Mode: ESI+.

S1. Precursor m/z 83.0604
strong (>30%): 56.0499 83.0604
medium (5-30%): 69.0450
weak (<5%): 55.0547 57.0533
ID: Likely formula C4H6N2 ([M+H]+, ion C4H7N2+). Retention 2 s.
Candidates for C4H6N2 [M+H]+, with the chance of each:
29% Fomepizole, Cc1cn[nH]c1
8% 4-methylimidazole, Cc1cnc[nH]1
8% 1-Methylimidazole, Cn1ccnc1
4% 2-Methylimidazole, Cc1ncc[nH]1
51% other
Fragment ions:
83.0604 precursor
69.0450 C3H5N2+ loss of CH2
56.0499 C3H6N+ loss of HCN

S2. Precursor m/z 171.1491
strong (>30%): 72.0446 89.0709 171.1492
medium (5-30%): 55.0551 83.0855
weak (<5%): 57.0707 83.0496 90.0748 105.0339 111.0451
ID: Likely formula C9H18N2O ([M+H]+, ion C9H19N2O+). Retention 3 s.
Candidates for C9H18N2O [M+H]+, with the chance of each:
14% 3-Cyclohexyl-1,1-dimethylurea, CN(C)C(=O)NC1CCCCC1
86% other
Fragment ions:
171.1492 precursor
89.0709 C3H9N2O+ loss of C6H10
83.0855 C6H11+ loss of C3H8N2O
72.0446 C3H6NO+ loss of C6H13N
55.0551 C4H7+

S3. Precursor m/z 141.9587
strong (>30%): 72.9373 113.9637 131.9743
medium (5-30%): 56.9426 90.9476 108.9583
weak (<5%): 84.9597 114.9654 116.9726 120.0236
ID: Reads as inorganic or metal-containing ion. Retention 6 s.

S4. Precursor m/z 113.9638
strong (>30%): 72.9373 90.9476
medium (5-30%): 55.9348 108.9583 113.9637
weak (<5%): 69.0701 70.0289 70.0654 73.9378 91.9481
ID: Probably not a sample metabolite as such: iron adduct ion, FeC2H4NO+. Retention 6 s.

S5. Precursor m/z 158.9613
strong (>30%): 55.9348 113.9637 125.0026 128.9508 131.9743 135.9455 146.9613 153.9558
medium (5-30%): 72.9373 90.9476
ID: Reads as inorganic or metal-containing ion. Retention 14 s.

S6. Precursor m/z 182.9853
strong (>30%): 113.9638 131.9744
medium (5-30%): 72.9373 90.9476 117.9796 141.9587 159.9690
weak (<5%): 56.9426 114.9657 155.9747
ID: Reads as inorganic or metal-containing ion. Retention 15 s.

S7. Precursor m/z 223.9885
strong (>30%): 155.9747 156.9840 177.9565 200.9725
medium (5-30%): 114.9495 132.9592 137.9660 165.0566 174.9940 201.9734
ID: Reads as inorganic or metal-containing ion. Retention 15 s.

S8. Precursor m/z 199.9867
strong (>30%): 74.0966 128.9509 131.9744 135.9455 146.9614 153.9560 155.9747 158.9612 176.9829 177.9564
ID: Reads as inorganic or metal-containing ion. Retention 16 s.

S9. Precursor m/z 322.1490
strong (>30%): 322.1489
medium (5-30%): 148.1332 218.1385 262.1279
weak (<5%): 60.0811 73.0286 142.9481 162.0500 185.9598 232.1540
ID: Ion formula probably C13H24NO8+. Retention 21 s.
Fragment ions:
322.1489 precursor
262.1279 C11H20NO6+ loss of C2H4O2
232.1540 C11H22NO4+ loss of C2H2O4
218.1385 C10H20NO4+
148.1332 C7H18NO2+
73.0286 C3H5O2+
60.0811 C3H10N+

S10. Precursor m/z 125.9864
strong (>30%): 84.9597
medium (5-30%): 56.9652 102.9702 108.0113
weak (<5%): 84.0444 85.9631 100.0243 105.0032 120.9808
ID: Probably not a sample metabolite as such: calcium adduct ion, CaC3H4NO2+. Retention 22 s.

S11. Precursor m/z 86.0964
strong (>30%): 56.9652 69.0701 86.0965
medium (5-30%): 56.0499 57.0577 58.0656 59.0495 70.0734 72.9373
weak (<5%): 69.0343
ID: Likely formula C5H11N ([M+H]+, ion C5H12N+). A better scan would help confirm this. Retention 35 s.
Candidates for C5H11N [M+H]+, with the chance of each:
14% Piperidine, C1CCNCC1
6% pentan-2-imine, CCCC(C)=N
80% other
Fragment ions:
86.0965 precursor
69.0701 C5H9+ loss of NH3
58.0656 C3H8N+ loss of C2H4
56.0499 C3H6N+ loss of C2H6

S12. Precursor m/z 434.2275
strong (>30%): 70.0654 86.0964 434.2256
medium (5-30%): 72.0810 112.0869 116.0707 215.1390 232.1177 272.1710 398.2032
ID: Likely formula C17H31N5O8 ([M+H]+, ion C17H32N5O8+). Retention 38 s.
Candidates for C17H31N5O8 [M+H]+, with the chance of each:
15% N=C(N)NCCCC(NCC(=O)C(O)C(O)C(O)CO)C(=O)N1CCCC1C(=O)O (in silico)
85% other
Fragment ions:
434.2256 precursor
398.2032 C17H28N5O6+ loss of 2 H2O
272.1710 C11H22N5O3+
215.1390 C10H19N2O3+
116.0707 C5H10NO2+
112.0869 C5H10N3+
86.0964 C5H12N+
72.0810 C4H10N+
70.0654 C4H8N+

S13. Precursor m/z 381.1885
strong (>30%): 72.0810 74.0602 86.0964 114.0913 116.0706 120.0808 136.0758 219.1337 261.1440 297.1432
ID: Likely formula C15H28N2O9 ([M+H]+, ion C15H29N2O9+). A better scan would help confirm this. Retention 40 s.
Fragment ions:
297.1432 C14H21N2O5+ loss of CH8O4
261.1440 C11H21N2O5+
219.1337 C9H19N2O4+
136.0758 C8H10NO+
120.0808 C8H10N+
116.0706 C5H10NO2+
114.0913 C6H12NO+
86.0964 C5H12N+
74.0602 C3H8NO+
72.0810 C4H10N+

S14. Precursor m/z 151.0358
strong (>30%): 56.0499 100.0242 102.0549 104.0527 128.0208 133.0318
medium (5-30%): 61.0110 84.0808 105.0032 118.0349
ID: Probably not a sample metabolite as such: magnesium adduct ion, MgC5H7N2O2+. A better scan would help confirm this. Retention 42 s.

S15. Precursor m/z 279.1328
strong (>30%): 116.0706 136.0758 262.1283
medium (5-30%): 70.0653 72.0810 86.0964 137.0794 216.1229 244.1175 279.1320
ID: [M+H]+ of C14H18N2O4; probably tyrosyl-proline, NC(Cc1ccc(O)cc1)C(=O)N1CCCC1C(=O)O or a near isomer. Likely class: Carboxylic acids and derivatives. Retention 48 s.
Candidates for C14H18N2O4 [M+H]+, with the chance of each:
90% tyrosyl-proline, NC(Cc1ccc(O)cc1)C(=O)N1CCCC1C(=O)O
10% other
Fragment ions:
279.1320 precursor
136.0758 C8H10NO+
116.0706 C5H10NO2+
86.0964 C5H12N+
72.0810 C4H10N+
70.0653 C4H8N+

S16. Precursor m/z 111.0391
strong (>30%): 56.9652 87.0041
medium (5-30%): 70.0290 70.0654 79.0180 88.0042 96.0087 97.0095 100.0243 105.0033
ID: Formula: undetermined. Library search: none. Retention 50 s.

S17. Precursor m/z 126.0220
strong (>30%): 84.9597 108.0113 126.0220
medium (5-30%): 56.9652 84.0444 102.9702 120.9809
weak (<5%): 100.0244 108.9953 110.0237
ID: Best structure, with high confidence: Taurine, NCCS(=O)(=O)O (C2H7NO3S, [M+H]+). Retention 54 s.

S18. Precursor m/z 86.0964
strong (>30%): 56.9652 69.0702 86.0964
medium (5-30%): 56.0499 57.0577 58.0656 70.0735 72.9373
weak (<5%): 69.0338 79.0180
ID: Likely formula C5H11N ([M+H]+, ion C5H12N+). Retention 57 s.
Candidates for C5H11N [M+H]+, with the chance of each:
8% Piperidine, C1CCNCC1
7% pentan-2-imine, CCCC(C)=N
85% other
Fragment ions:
86.0964 precursor
69.0702 C5H9+ loss of NH3
58.0656 C3H8N+ loss of C2H4
56.0499 C3H6N+ loss of C2H6

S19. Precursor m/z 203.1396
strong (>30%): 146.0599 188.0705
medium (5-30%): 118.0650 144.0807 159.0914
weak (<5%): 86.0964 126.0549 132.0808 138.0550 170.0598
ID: Ion formula probably C9H19N2O3+. Much of the strong signal is not assigned to this ion. Retention 63 s.

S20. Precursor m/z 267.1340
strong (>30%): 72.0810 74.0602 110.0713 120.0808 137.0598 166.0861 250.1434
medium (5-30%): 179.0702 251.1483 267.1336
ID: [M+H]+ of C13H18N2O4; probably H-Thr-Phe-OH, CC(O)C(N)C(=O)NC(Cc1ccccc1)C(=O)O or a near isomer. Likely class: Carboxylic acids and derivatives. Retention 65 s.
Candidates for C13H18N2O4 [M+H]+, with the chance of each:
84% H-Thr-Phe-OH, CC(O)C(N)C(=O)NC(Cc1ccccc1)C(=O)O
16% other
Fragment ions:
267.1336 precursor
179.0702 C10H11O3+ loss of C3H8N2O
166.0861 C9H12NO2+
137.0598 C8H9O2+
120.0808 C8H10N+
74.0602 C3H8NO+
72.0810 C4H10N+

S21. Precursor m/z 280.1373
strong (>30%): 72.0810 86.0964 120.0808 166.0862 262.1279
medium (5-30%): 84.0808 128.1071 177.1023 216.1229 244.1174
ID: Likely formula C11H21NO7 ([M+H]+, ion C11H22NO7+). A better scan would help confirm this. Retention 69 s.
Candidates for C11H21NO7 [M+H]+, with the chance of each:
11% CC(C)C(NCC(=O)C(O)C(O)C(O)CO)C(=O)O
6% CC(C)C(N)C(=O)OCC(=O)C(O)C(O)C(O)CO
4% N-(1-Deoxy-1-fructosyl)valine, CC(C)C(NCC1(O)OC(CO)C(O)C1O)C(=O)O
3% N-(1-deoxy-fructopyranos-1-yl)-valine betaine, CC(C)C(NCC1(O)OCC(O)C(O)C1O)C(=O)O
3% CC(C)C(N)C(=O)OCC1(O)OC(CO)C(O)C1O
73% other
Fragment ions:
262.1279 C11H20NO6+ loss of H2O
244.1174 C11H18NO5+ loss of 2 H2O
216.1229 C10H18NO4+ loss of CH2O2 + H2O
166.0862 C9H12NO2+
128.1071 C7H14NO+
120.0808 C8H10N+
86.0964 C5H12N+
84.0808 C5H10N+
72.0810 C4H10N+

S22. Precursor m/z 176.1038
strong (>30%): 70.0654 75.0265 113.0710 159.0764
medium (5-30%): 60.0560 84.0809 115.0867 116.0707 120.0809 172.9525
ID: Likely Citrulline, NC(=O)NCCCC(N)C(=O)O (C6H13N3O3, [M+H]+). Retention 73 s.
Candidates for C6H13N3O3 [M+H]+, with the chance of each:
88% Citrulline, NC(=O)NCCCC(N)C(=O)O
12% other
Fragment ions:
159.0764 C6H11N2O3+ loss of NH3
116.0707 C5H10NO2+ (*CCCC(N)C(=O)O)
115.0867 C5H11N2O+ loss of CH3NO2
113.0710 C5H9N2O+ loss of CH5NO2
84.0809 C5H10N+ loss of CH4N2O3
70.0654 C4H8N+

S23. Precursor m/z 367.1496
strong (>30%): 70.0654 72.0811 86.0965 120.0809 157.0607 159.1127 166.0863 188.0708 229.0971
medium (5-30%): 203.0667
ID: Likely formula C17H22N2O7 ([M+H]+, ion C17H23N2O7+). A better scan would help confirm this. Retention 74 s.
Fragment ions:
229.0971 C13H13N2O2+
203.0667 C7H11N2O5+
188.0708 C11H10NO2+
166.0863 C9H12NO2+
159.1127 C7H15N2O2+
157.0607 C6H9N2O3+
120.0809 C8H10N+
86.0965 C5H12N+
72.0811 C4H10N+
70.0654 C4H8N+

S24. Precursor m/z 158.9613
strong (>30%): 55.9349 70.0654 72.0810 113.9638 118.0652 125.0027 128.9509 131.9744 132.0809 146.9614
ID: Probably not a sample metabolite as such: iron adduct ion, FeC3H5NO3+. Retention 74 s.

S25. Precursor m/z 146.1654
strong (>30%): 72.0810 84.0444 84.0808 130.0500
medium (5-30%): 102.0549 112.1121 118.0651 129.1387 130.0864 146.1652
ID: Best structure, with high confidence: spermidine, NCCCCNCCCN (C7H19N3, [M+H]+). Much of the strong signal is not assigned to this ion. Retention 75 s.

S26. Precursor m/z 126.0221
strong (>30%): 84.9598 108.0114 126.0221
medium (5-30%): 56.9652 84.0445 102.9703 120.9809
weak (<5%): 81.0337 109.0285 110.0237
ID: Composition C2H8NO3S+; not identified further. Much of the strong signal is not assigned to this ion. Retention 76 s.

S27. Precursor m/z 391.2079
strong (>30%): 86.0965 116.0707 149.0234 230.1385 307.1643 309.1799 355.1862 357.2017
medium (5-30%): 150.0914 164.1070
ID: Likely formula C17H30N2O8 ([M+H]+, ion C17H31N2O8+). A better scan would help confirm this. Retention 79 s.
Fragment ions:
355.1862 C17H27N2O6+ loss of 2 H2O
309.1799 C16H25N2O4+ loss of CH6O4
307.1643 C16H23N2O4+ loss of CH8O4
230.1385 C11H20NO4+
164.1070 C10H14NO+
150.0914 C9H12NO+
149.0234 C8H5O3+
116.0707 C5H10NO2+
86.0965 C5H12N+

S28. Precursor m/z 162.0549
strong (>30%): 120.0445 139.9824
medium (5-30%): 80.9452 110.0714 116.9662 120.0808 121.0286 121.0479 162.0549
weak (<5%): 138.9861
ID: Likely 4-Acetamidobenzoic acid, CC(=O)Nc1ccc(C(=O)O)cc1 (C9H9NO3, [M+H-H2O]+). Retention 82 s.
Candidates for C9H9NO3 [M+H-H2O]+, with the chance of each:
79% 4-Acetamidobenzoic acid, CC(=O)Nc1ccc(C(=O)O)cc1
4% N-Acetylanthranilic acid, CC(=O)Nc1ccccc1C(=O)O
17% other
Fragment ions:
162.0549 precursor
121.0286 C7H5O2+ loss of C2H3N
120.0445 C7H6NO+ loss of C2H2O

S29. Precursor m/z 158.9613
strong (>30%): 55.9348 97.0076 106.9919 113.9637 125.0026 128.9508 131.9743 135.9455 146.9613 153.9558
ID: Reads as inorganic or metal-containing ion. Retention 85 s.

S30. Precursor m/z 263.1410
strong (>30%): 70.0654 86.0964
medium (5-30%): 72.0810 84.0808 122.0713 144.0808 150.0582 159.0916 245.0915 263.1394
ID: Likely formula C11H22N2O3S ([M+H]+, ion C11H23N2O3S+). Retention 86 s.
Candidates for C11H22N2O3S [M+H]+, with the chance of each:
17% Leu-met, CSCCC(NC(=O)C(N)CC(C)C)C(=O)O
7% H-Ile-Met-OH, CCC(C)C(N)C(=O)NC(CCSC)C(=O)O
76% other
Fragment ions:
263.1394 precursor
159.0916 C10H11N2+
150.0582 C5H12NO2S+
144.0808 C10H10N+
86.0964 C5H12N+
84.0808 C5H10N+
72.0810 C4H10N+
70.0654 C4H8N+

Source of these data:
Species: Mus musculus
Instrument: Q-Exactive
Preparation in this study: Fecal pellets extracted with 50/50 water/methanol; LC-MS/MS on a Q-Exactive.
Treatment: room air control
Genotype: LDLR knockout
Latitude and longitude as deposited: 32.84 N, 117.26 W
Cage: 11
Dose: 4 weeks
Extract: 50/50 water/methanol
Medium: high-fat diet
Time: collection 8
Setting: On counter
Material: feces
Dataset: Mouse Fecal Metabolites
